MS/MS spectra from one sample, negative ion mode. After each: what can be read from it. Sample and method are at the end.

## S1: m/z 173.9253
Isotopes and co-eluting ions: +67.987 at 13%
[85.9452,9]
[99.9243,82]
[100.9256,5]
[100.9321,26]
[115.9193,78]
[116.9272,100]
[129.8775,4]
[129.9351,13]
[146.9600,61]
Likely inorganic or metal-containing ion. Estimated probability 0.80. RT 4.2 min. CE 21.5.

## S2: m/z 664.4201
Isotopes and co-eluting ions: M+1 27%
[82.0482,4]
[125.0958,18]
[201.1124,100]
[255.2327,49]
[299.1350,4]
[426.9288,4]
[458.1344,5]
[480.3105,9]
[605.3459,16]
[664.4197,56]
A weak lead: PC 25:1;O2, C33H64NO10P, [M-H]-. Estimated probability 0.57. RT 3.7 min. CE 21.5.
Fragment ions: 201.1124 C10H17O4- | 255.2327 C16H31O2- | 480.3105 C23H47NO7P- loss of C10H16O3 | 605.3459 C30H54O10P- loss of C3H9N | 664.4197 C33H63NO10P- precursor

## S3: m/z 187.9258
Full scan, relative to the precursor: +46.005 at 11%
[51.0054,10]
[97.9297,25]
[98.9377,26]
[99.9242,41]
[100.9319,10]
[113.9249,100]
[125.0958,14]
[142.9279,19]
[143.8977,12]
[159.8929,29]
Likely inorganic or metal-containing ion. Estimated probability 0.80. RT 5.3 min. CE 21.5.

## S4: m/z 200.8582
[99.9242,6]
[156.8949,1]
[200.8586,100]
Likely inorganic or metal-containing ion. This scan alone may not settle the call. Estimated probability 0.78. RT 5.2 min. CE 21.5.

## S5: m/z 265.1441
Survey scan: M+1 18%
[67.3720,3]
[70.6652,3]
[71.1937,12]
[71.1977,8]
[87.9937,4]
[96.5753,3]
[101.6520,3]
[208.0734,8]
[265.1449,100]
Best ion formula, uncertain: C15H21O4-. This scan alone may not settle the call. RT 4.7 min. CE 21.5.

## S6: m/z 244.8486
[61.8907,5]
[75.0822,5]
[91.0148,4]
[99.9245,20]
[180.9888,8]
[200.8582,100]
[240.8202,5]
Likely inorganic or metal-containing ion. This scan alone may not settle the call. Estimated probability 0.78. RT 3.6 min. CE 21.5.

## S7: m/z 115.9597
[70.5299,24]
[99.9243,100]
Likely inorganic or metal-containing ion. This scan alone may not settle the call. Estimated probability 0.78. The spectrum may be mixed. RT 4.1 min. CE 21.5.

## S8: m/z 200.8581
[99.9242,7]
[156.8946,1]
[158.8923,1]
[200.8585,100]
Likely inorganic or metal-containing ion. Estimated probability 0.80. RT 5.9 min. CE 21.5.

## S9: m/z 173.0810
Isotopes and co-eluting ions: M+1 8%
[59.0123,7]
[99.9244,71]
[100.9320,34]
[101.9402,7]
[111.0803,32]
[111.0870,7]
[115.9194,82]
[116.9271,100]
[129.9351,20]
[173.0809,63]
Likely inorganic or metal-containing ion. Estimated probability 0.80. RT 3.9 min. CE 21.5.

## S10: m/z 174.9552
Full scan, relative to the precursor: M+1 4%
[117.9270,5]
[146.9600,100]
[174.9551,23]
Likely inorganic or metal-containing ion. Estimated probability 0.80. RT 3.6 min. CE 21.5.

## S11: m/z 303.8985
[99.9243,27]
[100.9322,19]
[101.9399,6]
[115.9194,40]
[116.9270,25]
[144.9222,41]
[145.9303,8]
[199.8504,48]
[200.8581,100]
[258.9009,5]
Likely inorganic or metal-containing ion. Estimated probability 0.80. RT 5.5 min. CE 21.5.

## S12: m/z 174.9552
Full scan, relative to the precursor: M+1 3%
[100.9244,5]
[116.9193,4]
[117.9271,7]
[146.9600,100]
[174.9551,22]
Likely inorganic or metal-containing ion. Estimated probability 0.80. RT 4.5 min. CE 21.5.

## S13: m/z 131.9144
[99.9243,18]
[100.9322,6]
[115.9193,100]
Likely inorganic or metal-containing ion. This scan alone may not settle the call. Estimated probability 0.78. RT 4.1 min. CE 21.5.

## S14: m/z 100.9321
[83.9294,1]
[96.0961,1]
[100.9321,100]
Likely inorganic or metal-containing ion. This scan alone may not settle the call. Estimated probability 0.78. RT 4.8 min. CE 21.5.

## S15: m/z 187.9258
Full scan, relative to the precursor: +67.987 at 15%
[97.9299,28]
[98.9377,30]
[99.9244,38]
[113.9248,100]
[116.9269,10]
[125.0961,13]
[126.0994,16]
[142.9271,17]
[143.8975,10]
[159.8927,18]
Likely inorganic or metal-containing ion. Estimated probability 0.80. RT 3.8 min. CE 21.5.

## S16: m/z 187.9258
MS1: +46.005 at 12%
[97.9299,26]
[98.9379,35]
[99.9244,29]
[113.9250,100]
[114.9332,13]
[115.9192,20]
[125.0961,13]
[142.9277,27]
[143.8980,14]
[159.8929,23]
Likely inorganic or metal-containing ion. Estimated probability 0.80. RT 4.5 min. CE 21.5.

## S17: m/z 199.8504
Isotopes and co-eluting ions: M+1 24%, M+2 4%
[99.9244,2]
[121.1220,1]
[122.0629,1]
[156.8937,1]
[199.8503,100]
Likely inorganic or metal-containing ion. Estimated probability 0.65. RT 4.3 min. CE 21.5.

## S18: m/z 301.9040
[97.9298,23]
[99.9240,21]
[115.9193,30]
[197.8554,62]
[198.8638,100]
Likely inorganic or metal-containing ion. Estimated probability 0.80. RT 5.4 min. CE 21.5.

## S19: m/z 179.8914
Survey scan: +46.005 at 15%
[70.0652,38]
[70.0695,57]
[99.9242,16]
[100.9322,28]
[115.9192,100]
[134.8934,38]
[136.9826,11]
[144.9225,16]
Likely inorganic or metal-containing ion. Estimated probability 0.80. RT 4.1 min. CE 21.5.

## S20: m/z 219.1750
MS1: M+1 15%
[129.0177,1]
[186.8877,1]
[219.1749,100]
Best ion formula, uncertain: C15H23O-. This scan alone may not settle the call. RT 3.7 min. CE 21.5.

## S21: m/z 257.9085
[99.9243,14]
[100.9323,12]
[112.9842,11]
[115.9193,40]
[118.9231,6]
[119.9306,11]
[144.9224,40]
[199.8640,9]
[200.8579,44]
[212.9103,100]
Likely inorganic or metal-containing ion. Estimated probability 0.80. RT 4.2 min. CE 21.5.

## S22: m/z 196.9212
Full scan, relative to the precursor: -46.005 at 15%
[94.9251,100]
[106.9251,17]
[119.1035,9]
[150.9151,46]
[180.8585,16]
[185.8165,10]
Likely inorganic or metal-containing ion. This scan alone may not settle the call. Estimated probability 0.78. RT 4.5 min. CE 21.5.

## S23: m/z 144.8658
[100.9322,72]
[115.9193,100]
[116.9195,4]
Likely inorganic or metal-containing ion. Estimated probability 0.80. The spectrum may be mixed. RT 4.0 min. CE 21.5.

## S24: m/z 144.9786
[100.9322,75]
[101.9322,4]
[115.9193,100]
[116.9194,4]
Likely inorganic or metal-containing ion. Estimated probability 0.80. The spectrum may be mixed. RT 5.7 min. CE 21.5.

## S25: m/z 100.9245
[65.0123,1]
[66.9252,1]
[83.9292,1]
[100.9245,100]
Likely inorganic or metal-containing ion. This scan alone may not settle the call. Estimated probability 0.78. The spectrum may be mixed. RT 4.0 min. CE 21.5.

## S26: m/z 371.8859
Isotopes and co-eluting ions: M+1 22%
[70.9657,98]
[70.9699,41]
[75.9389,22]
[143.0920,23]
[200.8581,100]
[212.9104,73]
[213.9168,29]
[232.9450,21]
Likely inorganic or metal-containing ion. Estimated probability 0.65. RT 4.5 min. CE 21.5.

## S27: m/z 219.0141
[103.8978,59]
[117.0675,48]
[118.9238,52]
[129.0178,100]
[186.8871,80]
Best ion formula, uncertain: C7H7O8-. This scan alone may not settle the call. The spectrum may be mixed. RT 4.5 min. CE 21.5.

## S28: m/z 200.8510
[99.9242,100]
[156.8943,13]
Likely inorganic or metal-containing ion. This scan alone may not settle the call. Estimated probability 0.78. The spectrum may be mixed. RT 5.0 min. CE 21.5.

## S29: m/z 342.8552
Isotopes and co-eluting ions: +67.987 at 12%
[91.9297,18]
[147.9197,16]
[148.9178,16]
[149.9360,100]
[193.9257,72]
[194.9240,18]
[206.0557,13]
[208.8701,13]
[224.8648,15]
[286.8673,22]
Likely inorganic or metal-containing ion. Estimated probability 0.80. RT 6.0 min. CE 21.5.

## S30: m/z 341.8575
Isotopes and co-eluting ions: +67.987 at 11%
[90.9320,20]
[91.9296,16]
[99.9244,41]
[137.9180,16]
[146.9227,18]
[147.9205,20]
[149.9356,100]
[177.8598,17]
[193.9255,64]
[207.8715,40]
Likely inorganic or metal-containing ion. Estimated probability 0.80. RT 5.0 min. CE 21.5.

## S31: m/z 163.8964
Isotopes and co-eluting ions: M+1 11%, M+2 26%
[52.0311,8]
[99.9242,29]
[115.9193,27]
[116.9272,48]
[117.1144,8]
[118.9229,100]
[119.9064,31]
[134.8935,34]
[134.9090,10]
Likely inorganic or metal-containing ion. Estimated probability 0.80. RT 3.6 min. CE 21.5.

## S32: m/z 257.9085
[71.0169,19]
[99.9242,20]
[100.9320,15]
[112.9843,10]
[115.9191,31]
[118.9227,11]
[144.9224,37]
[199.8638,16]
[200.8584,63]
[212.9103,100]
Likely inorganic or metal-containing ion. Estimated probability 0.80. RT 5.8 min. CE 21.5.

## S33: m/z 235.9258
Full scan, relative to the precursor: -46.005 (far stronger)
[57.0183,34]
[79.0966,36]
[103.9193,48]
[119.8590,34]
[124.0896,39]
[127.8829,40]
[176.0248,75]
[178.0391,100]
Likely inorganic or metal-containing ion. This scan alone may not settle the call. Estimated probability 0.78. RT 4.4 min. CE 21.5.

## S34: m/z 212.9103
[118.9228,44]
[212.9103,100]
Likely inorganic or metal-containing ion. Estimated probability 0.80. RT 5.7 min. CE 21.5.

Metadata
Species: Solanum lycopersicum
Mass spectrometer: Thermo Q Exactive Plus Orbitrap
Preparation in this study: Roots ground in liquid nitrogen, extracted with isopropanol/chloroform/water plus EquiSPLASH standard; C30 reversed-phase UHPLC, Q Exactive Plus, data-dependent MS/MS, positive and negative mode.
Sample: strain: Moneymaker; treatment: hypoxia (48 h waterlogging); method: C30 reversed phase, negative mode; material: roots; extract: isopropanol/chloroform/methanol lipid extraction
Project: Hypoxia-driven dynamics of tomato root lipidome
